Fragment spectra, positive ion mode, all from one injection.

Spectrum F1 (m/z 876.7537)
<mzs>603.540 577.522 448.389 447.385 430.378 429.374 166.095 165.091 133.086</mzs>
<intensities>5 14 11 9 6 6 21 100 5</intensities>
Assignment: Low-mass fragments fit 165.091 C10H13O2+. The spectrum may be mixed. Eluted at 13.5 min. CE 35.

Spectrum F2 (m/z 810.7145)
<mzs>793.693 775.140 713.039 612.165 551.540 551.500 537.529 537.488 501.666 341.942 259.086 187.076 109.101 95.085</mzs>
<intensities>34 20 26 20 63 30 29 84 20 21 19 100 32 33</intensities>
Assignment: Low-mass fragments fit 109.101 C8H13+, 95.085 C7H11+. The spectrum may be mixed. Eluted at 13.5 min. CE 35.

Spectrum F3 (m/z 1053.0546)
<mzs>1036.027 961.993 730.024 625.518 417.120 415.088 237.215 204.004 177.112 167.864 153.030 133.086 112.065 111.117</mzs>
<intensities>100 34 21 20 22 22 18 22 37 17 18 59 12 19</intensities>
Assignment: Losses from the precursor: NH3 to 1036.027. Low-mass fragments fit 153.030 C6H5N2O3+, 111.117 C8H15+. The spectrum may be mixed. Eluted at 13.5 min. CE 35.

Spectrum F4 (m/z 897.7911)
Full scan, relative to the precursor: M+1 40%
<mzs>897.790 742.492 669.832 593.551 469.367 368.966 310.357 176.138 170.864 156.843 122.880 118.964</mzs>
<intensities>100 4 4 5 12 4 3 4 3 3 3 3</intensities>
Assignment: The ion is C56H106NaO6+. This ion alone may not settle the call. Eluted at 13.5 min. CE 35.

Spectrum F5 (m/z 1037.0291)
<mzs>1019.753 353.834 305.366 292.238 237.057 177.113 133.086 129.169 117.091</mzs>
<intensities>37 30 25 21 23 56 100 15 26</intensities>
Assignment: Low-mass fragments fit 117.091 C6H13O2+. The spectrum may be mixed. Eluted at 13.5 min. CE 35.

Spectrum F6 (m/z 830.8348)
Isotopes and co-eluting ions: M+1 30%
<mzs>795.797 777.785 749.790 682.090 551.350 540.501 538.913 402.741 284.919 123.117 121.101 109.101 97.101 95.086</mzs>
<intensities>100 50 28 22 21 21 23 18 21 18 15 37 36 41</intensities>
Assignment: Losses from the precursor: H2O + NH3 to 795.797. Low-mass fragments fit 123.117 C9H15+, 121.101 C9H13+, 109.101 C8H13+, 97.101 C7H13+, 95.086 C7H11+. Eluted at 13.5 min. CE 35.

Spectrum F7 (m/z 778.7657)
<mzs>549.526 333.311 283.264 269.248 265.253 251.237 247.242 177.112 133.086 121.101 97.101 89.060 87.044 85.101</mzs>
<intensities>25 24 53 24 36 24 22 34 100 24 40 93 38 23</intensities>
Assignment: Low-mass fragments fit 121.101 C9H13+, 97.101 C7H13+, 89.060 C4H9O2+, 87.044 C4H7O2+, 85.101 C6H13+. Commonly read as 89.060 (polyethylene glycol unit), though other structures fit. The spectrum may be mixed. Eluted at 13.5 min. CE 35.

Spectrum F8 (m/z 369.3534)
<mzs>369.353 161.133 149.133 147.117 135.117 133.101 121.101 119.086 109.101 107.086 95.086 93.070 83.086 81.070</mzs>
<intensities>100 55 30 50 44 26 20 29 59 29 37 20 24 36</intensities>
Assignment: Ion formula probably C27H45+. Eluted at 13.5 min. CE 35.
Fragment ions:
- 81.070 = C6H9+
- 83.086 = C6H11+
- 93.070 = C7H9+
- 95.086 = C7H11+
- 107.086 = C8H11+
- 109.101 = C8H13+
- 119.086 = C9H11+
- 121.101 = C9H13+
- 135.117 = C10H15+
- 147.117 = C11H15+
- 149.133 = C11H17+
- 161.133 = C12H17+
- 369.353 = precursor

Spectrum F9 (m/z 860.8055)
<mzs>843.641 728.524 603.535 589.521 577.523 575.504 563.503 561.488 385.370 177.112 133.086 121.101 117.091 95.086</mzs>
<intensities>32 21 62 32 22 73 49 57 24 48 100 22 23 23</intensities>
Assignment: Ion formula probably C55H106NO5+. Class: Glycerolipids. A better scan would help confirm this. Eluted at 13.5 min. CE 35.
Fragment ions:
- 95.086 = C7H11+
- 117.091 = C6H13O2+
- 121.101 = C9H13+
- 385.370 = C27H47N+•
- 561.488 = C36H65O4+
- 563.503 = C36H67O4+
- 575.504 = C37H67O4+
- 589.521 = C38H69O4+
- 603.535 = C39H71O4+

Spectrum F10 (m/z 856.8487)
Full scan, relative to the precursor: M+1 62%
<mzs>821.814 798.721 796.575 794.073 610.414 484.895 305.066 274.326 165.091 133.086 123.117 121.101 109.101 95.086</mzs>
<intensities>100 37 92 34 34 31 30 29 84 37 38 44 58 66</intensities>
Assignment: Low-mass fragments fit 165.091 C10H13O2+, 123.117 C9H15+, 121.101 C9H13+, 109.101 C8H13+, 95.086 C7H11+. Eluted at 13.5 min. CE 35.

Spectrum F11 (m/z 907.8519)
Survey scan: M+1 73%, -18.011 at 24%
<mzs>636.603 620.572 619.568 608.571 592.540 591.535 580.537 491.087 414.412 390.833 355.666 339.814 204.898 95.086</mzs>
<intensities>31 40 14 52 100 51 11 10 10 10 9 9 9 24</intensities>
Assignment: The ion is C57H112NO6+. What was isolated is the M+1 isotope of that ion. Eluted at 13.6 min. CE 35.

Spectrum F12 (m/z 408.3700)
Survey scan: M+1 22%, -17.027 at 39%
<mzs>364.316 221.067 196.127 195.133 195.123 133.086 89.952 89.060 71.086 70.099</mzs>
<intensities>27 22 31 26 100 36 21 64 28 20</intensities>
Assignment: Low-mass fragments fit 89.060 C4H9O2+, 71.086 C5H11+. Commonly read as 89.060 (polyethylene glycol unit), though other structures fit. Eluted at 13.6 min. CE 35.

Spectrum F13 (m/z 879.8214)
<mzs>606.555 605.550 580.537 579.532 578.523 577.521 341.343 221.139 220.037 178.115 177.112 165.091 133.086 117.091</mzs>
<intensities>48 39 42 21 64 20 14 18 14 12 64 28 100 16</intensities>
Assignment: Ion formula probably C55H108NO6+. The spectrum may be mixed. Eluted at 13.7 min. CE 35.

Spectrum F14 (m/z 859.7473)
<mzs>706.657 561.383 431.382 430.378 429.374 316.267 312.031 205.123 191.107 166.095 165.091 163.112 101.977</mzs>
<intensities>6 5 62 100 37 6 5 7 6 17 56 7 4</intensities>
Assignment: The ion at 430.378 would be the monomer if this is a proton-bound dimer. Low-mass fragments fit 165.091 C10H13O2+, 163.112 C11H15O+. Eluted at 13.7 min. CE 35.

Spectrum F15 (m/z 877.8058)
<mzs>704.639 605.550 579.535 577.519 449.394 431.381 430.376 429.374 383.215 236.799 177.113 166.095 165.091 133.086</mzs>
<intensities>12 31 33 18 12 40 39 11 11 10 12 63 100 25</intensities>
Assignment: Ion formula probably C55H106NO6+. The spectrum may be mixed. Eluted at 13.7 min. CE 35.

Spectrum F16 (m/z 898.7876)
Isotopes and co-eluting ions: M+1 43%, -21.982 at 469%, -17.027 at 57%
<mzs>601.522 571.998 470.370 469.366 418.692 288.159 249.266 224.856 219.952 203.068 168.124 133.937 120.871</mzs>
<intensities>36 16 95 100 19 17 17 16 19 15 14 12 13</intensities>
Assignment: Ion formula probably C57H104NO6+. Eluted at 13.7 min. CE 35.

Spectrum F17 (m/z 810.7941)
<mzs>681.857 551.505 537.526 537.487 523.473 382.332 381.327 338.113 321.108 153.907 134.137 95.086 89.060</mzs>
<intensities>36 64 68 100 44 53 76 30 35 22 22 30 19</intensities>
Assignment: Ion formula probably C51H104NO5+. Eluted at 13.7 min. CE 35.

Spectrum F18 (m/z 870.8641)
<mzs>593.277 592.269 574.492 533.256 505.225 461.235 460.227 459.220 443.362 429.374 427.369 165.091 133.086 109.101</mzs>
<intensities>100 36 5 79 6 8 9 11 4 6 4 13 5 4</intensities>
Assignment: The ion is C58H112NO3+. A better scan would help confirm this. Some main peaks are unassigned, so the spectrum may be mixed. Eluted at 13.7 min. CE 35.

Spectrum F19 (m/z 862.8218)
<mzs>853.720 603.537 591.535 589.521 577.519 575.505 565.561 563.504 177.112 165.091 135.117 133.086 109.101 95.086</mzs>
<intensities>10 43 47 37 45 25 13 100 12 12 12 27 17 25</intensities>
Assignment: Ion formula probably C55H108NO5+. Eluted at 13.7 min. CE 35.
Fragment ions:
- 95.086 = C7H11+
- 109.101 = C8H13+
- 135.117 = C10H15+
- 165.091 = C10H13O2+
- 563.504 = C36H67O4+
- 577.519 = C37H69O4+
- 591.535 = C38H71O4+

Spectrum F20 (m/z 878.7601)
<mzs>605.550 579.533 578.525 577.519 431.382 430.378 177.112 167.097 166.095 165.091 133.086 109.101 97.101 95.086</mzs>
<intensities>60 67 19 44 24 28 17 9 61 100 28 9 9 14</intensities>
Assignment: Low-mass fragments fit 165.091 C10H13O2+, 109.101 C8H13+, 97.101 C7H13+, 95.086 C7H11+. Eluted at 13.7 min. CE 35.

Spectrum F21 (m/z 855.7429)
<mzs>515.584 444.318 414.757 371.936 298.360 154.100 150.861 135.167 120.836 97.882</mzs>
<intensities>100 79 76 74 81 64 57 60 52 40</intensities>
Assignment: Ion formula probably C55H99O6+. A better scan would help confirm this. Eluted at 13.7 min. CE 35.

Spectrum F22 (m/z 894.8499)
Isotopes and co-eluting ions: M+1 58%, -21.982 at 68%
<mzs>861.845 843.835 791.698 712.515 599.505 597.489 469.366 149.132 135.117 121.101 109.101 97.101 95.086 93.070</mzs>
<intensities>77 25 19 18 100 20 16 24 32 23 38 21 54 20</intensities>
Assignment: Ion formula probably C56H112NO6+. Eluted at 13.7 min. CE 35.

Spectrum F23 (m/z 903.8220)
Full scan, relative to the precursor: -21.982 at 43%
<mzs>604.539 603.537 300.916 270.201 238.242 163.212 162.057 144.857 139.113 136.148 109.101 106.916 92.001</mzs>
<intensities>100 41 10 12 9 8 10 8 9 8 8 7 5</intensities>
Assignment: The ion is C57H108NO6+. What was isolated is the M+1 isotope of that ion. Eluted at 13.7 min. CE 35.

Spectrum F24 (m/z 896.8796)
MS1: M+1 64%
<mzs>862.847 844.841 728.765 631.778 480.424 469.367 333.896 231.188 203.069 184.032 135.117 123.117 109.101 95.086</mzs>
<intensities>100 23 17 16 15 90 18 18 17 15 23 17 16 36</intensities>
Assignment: Low-mass fragments fit 135.117 C10H15+, 123.117 C9H15+, 109.101 C8H13+, 95.086 C7H11+. Eluted at 13.8 min. CE 35.

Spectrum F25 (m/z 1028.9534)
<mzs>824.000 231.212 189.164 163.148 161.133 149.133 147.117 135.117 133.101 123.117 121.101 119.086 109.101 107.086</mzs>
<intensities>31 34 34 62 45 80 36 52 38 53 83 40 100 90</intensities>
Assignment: Low-mass fragments fit 163.148 C12H19+, 161.133 C12H17+, 149.133 C11H17+, 147.117 C11H15+, 135.117 C10H15+, 123.117 C9H15+, 121.101 C9H13+, 119.086 C9H11+, 109.101 C8H13+, 107.086 C8H11+. Eluted at 13.8 min. CE 35.

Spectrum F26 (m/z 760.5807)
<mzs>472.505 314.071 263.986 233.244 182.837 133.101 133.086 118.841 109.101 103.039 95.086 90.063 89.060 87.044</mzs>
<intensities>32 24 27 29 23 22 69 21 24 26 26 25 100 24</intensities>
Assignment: Ion formula probably C38H82NO13+. The spectrum may be mixed. Eluted at 13.8 min. CE 35.
Fragment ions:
- 87.044 = C4H7O2+
- 89.060 = C4H9O2+
- 95.086 = C7H11+
- 103.039 = C4H7O3+
- 109.101 = C8H13+

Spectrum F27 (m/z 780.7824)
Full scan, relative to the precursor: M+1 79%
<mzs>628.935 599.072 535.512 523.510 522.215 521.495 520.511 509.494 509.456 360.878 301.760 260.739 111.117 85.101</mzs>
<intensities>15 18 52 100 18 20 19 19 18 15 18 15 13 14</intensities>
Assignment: Ion formula probably C50H102NO4+. A better scan would help confirm this. Some main peaks are unassigned, so the spectrum may be mixed. Eluted at 13.8 min. CE 35.

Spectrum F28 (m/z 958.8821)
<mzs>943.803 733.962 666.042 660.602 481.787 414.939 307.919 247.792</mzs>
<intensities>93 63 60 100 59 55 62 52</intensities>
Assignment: Ion formula probably C61H116NO6+. Some main peaks are unassigned, so the spectrum may be mixed. Eluted at 13.8 min. CE 35.

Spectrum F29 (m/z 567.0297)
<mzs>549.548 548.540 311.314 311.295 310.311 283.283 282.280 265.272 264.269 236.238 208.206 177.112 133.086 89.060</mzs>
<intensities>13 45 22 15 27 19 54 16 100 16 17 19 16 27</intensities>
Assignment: Low-mass fragments fit 89.060 C4H9O2+. Commonly read as 89.060 (polyethylene glycol unit), though other structures fit. Eluted at 13.8 min. CE 35.

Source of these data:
Organism: Homo sapiens
Mass spectrometer: Obitrap ID-X Tribrid
Study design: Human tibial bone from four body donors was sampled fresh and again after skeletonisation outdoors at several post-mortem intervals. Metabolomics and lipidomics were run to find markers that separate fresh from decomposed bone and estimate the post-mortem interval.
Time: 219 days post-mortem
Decomposition stage: Skeletonised
Clinical group: deceased body donor
Material: tibial bone
Method: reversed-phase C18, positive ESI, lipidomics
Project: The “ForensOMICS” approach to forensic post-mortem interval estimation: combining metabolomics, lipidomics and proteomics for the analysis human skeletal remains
